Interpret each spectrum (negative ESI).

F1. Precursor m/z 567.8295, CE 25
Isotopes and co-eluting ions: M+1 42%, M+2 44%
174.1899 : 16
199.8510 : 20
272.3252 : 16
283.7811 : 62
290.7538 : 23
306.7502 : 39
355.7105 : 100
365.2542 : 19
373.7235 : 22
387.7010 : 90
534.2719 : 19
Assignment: Likely inorganic or metal-containing ion. Confidence 0.80. tR 0.4 min.

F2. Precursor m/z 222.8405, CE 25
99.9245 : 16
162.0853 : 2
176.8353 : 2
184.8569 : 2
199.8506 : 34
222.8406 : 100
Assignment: Likely inorganic or metal-containing ion. This scan alone may not settle the call. Confidence 0.78. tR 0.4 min.

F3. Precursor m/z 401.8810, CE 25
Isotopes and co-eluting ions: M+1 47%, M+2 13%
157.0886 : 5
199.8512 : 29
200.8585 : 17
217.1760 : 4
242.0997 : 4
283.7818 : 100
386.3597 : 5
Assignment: Likely inorganic or metal-containing ion. Confidence 0.80. tR 0.4 min.

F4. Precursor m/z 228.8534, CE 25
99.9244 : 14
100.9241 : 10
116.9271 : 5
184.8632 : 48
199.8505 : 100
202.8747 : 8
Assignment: Likely inorganic or metal-containing ion. Confidence 0.80. tR 0.4 min.

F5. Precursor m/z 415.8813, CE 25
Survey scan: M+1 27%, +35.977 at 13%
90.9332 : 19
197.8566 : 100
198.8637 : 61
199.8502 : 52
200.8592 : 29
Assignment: Likely inorganic or metal-containing ion. Confidence 0.80. tR 0.4 min.

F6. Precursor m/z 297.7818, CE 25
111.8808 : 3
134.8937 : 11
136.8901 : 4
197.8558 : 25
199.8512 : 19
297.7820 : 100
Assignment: Likely inorganic or metal-containing ion. Confidence 0.80. tR 0.4 min.

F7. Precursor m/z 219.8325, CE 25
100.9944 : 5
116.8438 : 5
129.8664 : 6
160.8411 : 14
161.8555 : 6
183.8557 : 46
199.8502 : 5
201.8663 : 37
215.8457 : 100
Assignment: Likely inorganic or metal-containing ion. Confidence 0.80. tR 0.4 min.

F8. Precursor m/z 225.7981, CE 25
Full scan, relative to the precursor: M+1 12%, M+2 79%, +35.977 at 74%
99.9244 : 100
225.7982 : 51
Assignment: Likely inorganic or metal-containing ion. Confidence 0.80. tR 0.5 min.

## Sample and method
Organism or sample type: Homo sapiens
Instrument: Thermo Q Exactive Orbitrap
This injection: blank injection
Study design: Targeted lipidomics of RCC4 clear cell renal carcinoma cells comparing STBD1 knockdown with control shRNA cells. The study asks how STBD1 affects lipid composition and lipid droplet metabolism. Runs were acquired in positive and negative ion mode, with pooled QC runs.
Method: negative ion mode
Strain: RCC4
Material: renal cancer cells
Genotype: control shRNA (shNC)
Medium: DMEM with 10% fetal bovine serum
Extract: methanol-chloroform lipid extraction
Title: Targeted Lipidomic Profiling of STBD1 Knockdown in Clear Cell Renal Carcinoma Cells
